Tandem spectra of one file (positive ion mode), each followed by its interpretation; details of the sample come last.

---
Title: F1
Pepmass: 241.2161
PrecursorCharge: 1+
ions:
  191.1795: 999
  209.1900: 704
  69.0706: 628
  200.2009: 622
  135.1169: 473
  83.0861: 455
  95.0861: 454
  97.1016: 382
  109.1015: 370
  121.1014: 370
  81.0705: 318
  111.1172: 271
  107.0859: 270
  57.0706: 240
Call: Ion C15H29O2+, likely [M+H]+ of C15H28O2; structure open. (p = 0.76). It comes off at 607 s.
Peak assignments: 209.1900: C14H25O+ (CH4O lost) | 191.1795: C14H23+ (CH6O2 lost) | 121.1014: C9H13+ | 111.1172: C8H15+ | 109.1015: C8H13+ | 107.0859: C8H11+ | 97.1016: C7H13+ | 95.0861: C7H11+ | 83.0861: C6H11+ | 81.0705: C6H9+ | 69.0706: C5H9+ | 57.0706: C4H9+

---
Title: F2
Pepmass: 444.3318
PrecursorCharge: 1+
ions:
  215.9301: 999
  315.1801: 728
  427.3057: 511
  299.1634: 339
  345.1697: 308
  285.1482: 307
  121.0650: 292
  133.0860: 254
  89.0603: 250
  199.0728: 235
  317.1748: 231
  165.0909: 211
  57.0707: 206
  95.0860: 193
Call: Best ion formula, uncertain: C24H46NO6+. (p = 0.59). It comes off at 609 s.
Peak assignments: 427.3057: C24H43O6+ (NH3 lost) | 315.1801: C16H27O6+ | 165.0909: C10H13O2+ | 121.0650: C8H9O+ | 95.0860: C7H11+ | 57.0707: C4H9+

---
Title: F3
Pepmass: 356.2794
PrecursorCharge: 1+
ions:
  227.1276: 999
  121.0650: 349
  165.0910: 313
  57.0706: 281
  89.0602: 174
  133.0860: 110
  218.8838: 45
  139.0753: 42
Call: Tentatively CC(C)(C)CC(C)(C)c1ccc(OCCOCCOCCO)cc1 (C20H34O4, [M+NH4]+). (p = 0.60). It comes off at 609 s.
Peak assignments: 227.1276: C12H19O4+ | 165.0910: C10H13O2+ | 139.0753: C8H11O2+ | 121.0650: C8H9O+ | 57.0706: C4H9+
Possible structures for C20H34O4 [M+NH4]+ (probability): 60% CC(C)(C)CC(C)(C)c1ccc(OCCOCCOCCO)cc1 | 40% not listed

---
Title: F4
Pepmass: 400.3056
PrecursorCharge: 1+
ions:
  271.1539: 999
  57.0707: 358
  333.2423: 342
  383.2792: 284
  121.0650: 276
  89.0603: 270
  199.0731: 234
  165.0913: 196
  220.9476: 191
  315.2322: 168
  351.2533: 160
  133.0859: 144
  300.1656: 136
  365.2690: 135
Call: [M+NH4]+ of C22H38O5; probably misoprostol, CCCCC(C)(O)CC=CC1C(O)CC(=O)C1CCCCCCC(=O)OC or a near isomer. (p = 0.80). It comes off at 609 s.
Peak assignments: 383.2792: C22H39O5+ (NH3 lost) | 365.2690: C22H37O4+ (H2O + NH3 lost) | 351.2533: C21H35O4+ (CH7NO lost) | 333.2423: C21H33O3+ (CH9NO2 lost) | 315.2322: C21H31O2+ (CH11NO3 lost) | 271.1539: C14H23O5+ | 165.0913: C10H13O2+ | 121.0650: C8H9O+ | 57.0707: C4H9+
Possible structures for C22H38O5 [M+NH4]+ (probability): 45% misoprostol, CCCCC(C)(O)CC=CC1C(O)CC(=O)C1CCCCCCC(=O)OC | 8% CCCCCC(C=CC1C(OC)CC(=O)C1CCCCCCC(=O)O)OC | 4% CCC1OC(=O)C(C)CC(C)CC(C)(OC)CC(C)C(=O)C(C)=CC1(C)O | 4% Unoprostone, CCCCCCCC(=O)CCC1C(O)CC(O)C1CC=CCCCC(=O)O | 4% COC(=O)C1C(CCCCCCCCCCCCCC(C)=O)OC(=O)C1C | 35% not listed

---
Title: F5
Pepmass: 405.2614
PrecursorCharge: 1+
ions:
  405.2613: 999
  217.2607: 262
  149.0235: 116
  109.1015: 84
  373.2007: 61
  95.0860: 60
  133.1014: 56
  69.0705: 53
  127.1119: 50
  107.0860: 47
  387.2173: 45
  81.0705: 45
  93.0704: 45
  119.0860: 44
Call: Best ion formula, uncertain: C22H38NaO5+. This ion alone may not settle the call. (p = 0.67). It comes off at 610 s.
Peak assignments: 405.2613: C22H38NaO5+ precursor | 149.0235: C8H5O3+ | 133.1014: C10H13+ | 127.1119: C8H15O+ | 119.0860: C9H11+ | 109.1015: C8H13+ | 107.0860: C8H11+ | 95.0860: C7H11+ | 93.0704: C7H9+ | 81.0705: C6H9+ | 69.0705: C5H9+

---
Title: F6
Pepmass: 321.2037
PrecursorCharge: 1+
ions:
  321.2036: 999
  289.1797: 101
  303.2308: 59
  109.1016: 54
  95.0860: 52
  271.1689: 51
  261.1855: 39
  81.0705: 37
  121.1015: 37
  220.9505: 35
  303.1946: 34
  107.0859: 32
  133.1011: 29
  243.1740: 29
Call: Losses from the precursor: H2O to 303.1946. Low-mass fragments fit 121.1015 C9H13+, 109.1016 C8H13+, 107.0859 C8H11+, 95.0860 C7H11+, 81.0705 C6H9+. It comes off at 612 s.

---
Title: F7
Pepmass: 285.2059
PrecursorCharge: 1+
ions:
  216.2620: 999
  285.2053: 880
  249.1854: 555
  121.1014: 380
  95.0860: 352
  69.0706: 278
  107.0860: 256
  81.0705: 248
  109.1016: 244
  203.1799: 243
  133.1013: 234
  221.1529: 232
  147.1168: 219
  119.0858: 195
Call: Ion formula C16H29O4+; adduct and structure open. (p = 0.97). It comes off at 612 s.
Peak assignments: 285.2053: C16H29O4+ precursor | 249.1854: C16H25O2+ (2 H2O lost) | 203.1799: C15H23+ (CH6O4 lost) | 147.1168: C11H15+ | 133.1013: C10H13+ | 121.1014: C9H13+ | 119.0858: C9H11+ | 109.1016: C8H13+ | 107.0860: C8H11+ | 95.0860: C7H11+ | 81.0705: C6H9+ | 69.0706: C5H9+

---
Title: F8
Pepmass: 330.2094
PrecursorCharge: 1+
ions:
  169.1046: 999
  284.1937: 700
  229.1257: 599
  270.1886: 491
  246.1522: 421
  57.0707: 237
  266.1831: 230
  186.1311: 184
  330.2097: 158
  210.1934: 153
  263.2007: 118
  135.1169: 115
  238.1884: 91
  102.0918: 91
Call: Ion C17H32NO3S+, likely [M+H]+ of C17H31NO3S; structure open. A better scan would help confirm this. (p = 0.82). It comes off at 612 s.
Peak assignments: 330.2097: C17H32NO3S+ precursor | 270.1886: C15H28NOS+ (C2H4O2 lost) | 263.2007: C17H27O2+ (H5NOS lost) | 246.1522: C12H24NO2S+ (C5H8O lost) | 229.1257: C12H21O2S+ | 186.1311: C10H20NS+ | 169.1046: C10H17S+ | 135.1169: C10H15+ | 102.0918: C5H12NO+ | 57.0707: C4H9+

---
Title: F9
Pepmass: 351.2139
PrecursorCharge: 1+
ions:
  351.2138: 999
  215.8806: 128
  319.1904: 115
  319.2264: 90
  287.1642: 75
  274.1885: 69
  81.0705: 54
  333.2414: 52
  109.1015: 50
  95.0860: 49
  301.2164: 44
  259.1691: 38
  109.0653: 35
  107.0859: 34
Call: Ion C18H32NaO5+, likely [M+Na]+ of C18H32O5; structure open. This ion alone may not settle the call. (p = 0.80). It comes off at 614 s.
Peak assignments: 351.2138: C18H32NaO5+ precursor | 259.1691: C17H23O2+ (CH9NaO3 lost) | 109.1015: C8H13+ | 109.0653: C7H9O+ | 107.0859: C8H11+ | 95.0860: C7H11+ | 81.0705: C6H9+

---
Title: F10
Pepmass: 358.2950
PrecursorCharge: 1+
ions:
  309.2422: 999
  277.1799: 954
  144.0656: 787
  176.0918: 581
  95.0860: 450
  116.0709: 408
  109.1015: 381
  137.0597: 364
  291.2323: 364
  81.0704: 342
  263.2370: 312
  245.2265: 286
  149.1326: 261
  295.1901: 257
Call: Best ion formula, uncertain: C20H40NO4+. (p = 0.80). It comes off at 617 s.
Peak assignments: 309.2422: C19H33O3+ (CH7NO lost) | 291.2323: C19H31O2+ (CH9NO2 lost) | 263.2370: C18H31O+ (C2H9NO3 lost) | 245.2265: C18H29+ | 176.0918: C7H14NO4+ | 149.1326: C11H17+ | 137.0597: C8H9O2+ | 109.1015: C8H13+ | 95.0860: C7H11+ | 81.0704: C6H9+

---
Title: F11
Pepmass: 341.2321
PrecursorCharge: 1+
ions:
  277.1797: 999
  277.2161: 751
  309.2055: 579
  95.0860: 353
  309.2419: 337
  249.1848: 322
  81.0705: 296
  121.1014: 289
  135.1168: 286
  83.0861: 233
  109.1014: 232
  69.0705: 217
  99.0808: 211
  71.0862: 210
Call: Ion C19H33O5+, likely [M+H]+ of C19H32O5; structure open. (p = 0.88). It comes off at 620 s.
Peak assignments: 277.2161: C18H29O2+ (CH2O2 + H2O lost) | 277.1797: C17H25O3+ (C2H8O2 lost) | 249.1848: C16H25O2+ (C3H8O3 lost) | 135.1168: C10H15+ | 121.1014: C9H13+ | 109.1014: C8H13+ | 99.0808: C6H11O+ | 95.0860: C7H11+ | 83.0861: C6H11+ | 81.0705: C6H9+ | 71.0862: C5H11+ | 69.0705: C5H9+

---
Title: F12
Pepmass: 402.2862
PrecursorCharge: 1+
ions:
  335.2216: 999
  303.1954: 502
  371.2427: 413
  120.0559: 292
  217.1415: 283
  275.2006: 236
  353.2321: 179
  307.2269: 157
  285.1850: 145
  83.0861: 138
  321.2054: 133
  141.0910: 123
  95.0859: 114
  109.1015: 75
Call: Ion C21H40NO6+, likely [M+NH4]+ of C21H36O6; structure open. (p = 0.90). It comes off at 623 s.
Peak assignments: 371.2427: C20H35O6+ (CH5N lost) | 353.2321: C20H33O5+ (CH7NO lost) | 335.2216: C20H31O4+ (CH9NO2 lost) | 307.2269: C19H31O3+ (C2H9NO3 lost) | 303.1954: C19H27O3+ (C2H13NO3 lost) | 285.1850: C19H25O2+ | 275.2006: C18H27O2+ | 141.0910: C8H13O2+ | 109.1015: C8H13+ | 95.0859: C7H11+ | 83.0861: C6H11+

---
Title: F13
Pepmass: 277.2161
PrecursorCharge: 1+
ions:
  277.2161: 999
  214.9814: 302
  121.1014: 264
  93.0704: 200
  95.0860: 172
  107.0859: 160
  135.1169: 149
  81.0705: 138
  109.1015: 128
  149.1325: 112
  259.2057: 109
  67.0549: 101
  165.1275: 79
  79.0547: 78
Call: Ion formula C18H29O2+; adduct and structure open. (p = 1.00). It comes off at 623 s.
Peak assignments: 277.2161: C18H29O2+ precursor | 259.2057: C18H27O+ (H2O lost) | 165.1275: C11H17O+ | 149.1325: C11H17+ | 135.1169: C10H15+ | 121.1014: C9H13+ | 109.1015: C8H13+ | 107.0859: C8H11+ | 95.0860: C7H11+ | 93.0704: C7H9+ | 81.0705: C6H9+ | 79.0547: C6H7+ | 67.0549: C5H7+

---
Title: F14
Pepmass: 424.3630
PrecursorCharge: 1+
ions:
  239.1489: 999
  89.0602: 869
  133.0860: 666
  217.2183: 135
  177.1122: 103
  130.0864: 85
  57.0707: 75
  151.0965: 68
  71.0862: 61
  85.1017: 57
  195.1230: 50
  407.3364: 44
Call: [M+NH4]+ of C22H46O6; probably Laureth-5, CCCCCCCCCCCCOCCOCCOCCOCCOCCO or a near isomer. (p = 0.76). It comes off at 626 s.
Peak assignments: 407.3364: C22H47O6+ (NH3 lost) | 239.1489: C10H23O6+ | 195.1230: C8H19O5+ | 151.0965: C6H15O4+ | 85.1017: C6H13+ | 71.0862: C5H11+ | 57.0707: C4H9+
Possible structures for C22H46O6 [M+NH4]+ (probability): 48% Laureth-5, CCCCCCCCCCCCOCCOCCOCCOCCOCCO | 17% CCCCCCCCCCC(C)OCCOCCOCCOCCOCCO | 9% CCCCCCCCCC(CC)OCCOCCOCCOCCOCCO | 4% CCCCCCCC(CCCC)OCCOCCOCCOCCOCCO | 22% not listed

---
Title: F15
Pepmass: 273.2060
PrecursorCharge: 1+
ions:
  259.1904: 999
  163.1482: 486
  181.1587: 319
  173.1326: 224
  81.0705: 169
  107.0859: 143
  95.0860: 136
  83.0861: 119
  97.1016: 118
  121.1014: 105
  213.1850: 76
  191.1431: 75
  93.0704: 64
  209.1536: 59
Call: Ion C15H29O4+, likely [M+H]+ of C15H28O4; structure open. (p = 0.99). It comes off at 626 s.
Peak assignments: 259.1904: C14H27O4+ (CH2 lost) | 213.1850: C13H25O2+ (C2H4O2 lost) | 209.1536: C13H21O2+ (C2H8O2 lost) | 191.1431: C13H19O+ (C2H10O3 lost) | 181.1587: C12H21O+ (C3H8O3 lost) | 173.1326: C13H17+ | 163.1482: C12H19+ | 121.1014: C9H13+ | 107.0859: C8H11+ | 97.1016: C7H13+ | 95.0860: C7H11+ | 93.0704: C7H9+ | 83.0861: C6H11+ | 81.0705: C6H9+
Possible structures for C15H28O4 [M+H]+ (probability): 15% Dimethyl brassylate, COC(=O)CCCCCCCCCCCC(=O)OC | 85% not listed

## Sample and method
Source given for the study: environmental samples
Material: algae extract 15% in marine DOM
Method: laboratory 8
Extract: PPL solid-phase extraction
Dataset: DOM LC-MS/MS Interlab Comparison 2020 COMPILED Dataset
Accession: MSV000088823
